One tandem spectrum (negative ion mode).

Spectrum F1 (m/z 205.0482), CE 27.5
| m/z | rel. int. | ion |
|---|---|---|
| 68.9957 | 818 | CF3- |
| 89.0397 | 67 | C7H5- |
| 93.0346 | 95 | C6H5O- |
| 101.0398 | 332 | C8H5- |
| 108.9908 | 102 | C3F3O- |
| 117.0347 | 169 | C8H5O- |
| 121.0460 | 999 | C8H6F- |
| 135.0453 | 245 | C8H7O2- |
| 137.0408 | 131 | C8H6FO- |
| 141.0522 | 675 | C8H7F2- |
| 153.0559 | 124 |  |
| 165.0357 | 168 |  |
| 185.0422 | 98 | C9H7F2O2- |
| 205.0483 | 248 | C9H8F3O2- precursor |
Annotation: C9H8F3O2-; most likely C9H9F3O2 as [M-H]-. No structure assigned.

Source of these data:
Organism listed for the study: Laurus nobilis
Mass spectrometer: Q Exactive
Study: Reference metabolome of Laurus nobilis, several tissues, redundant spectra removed
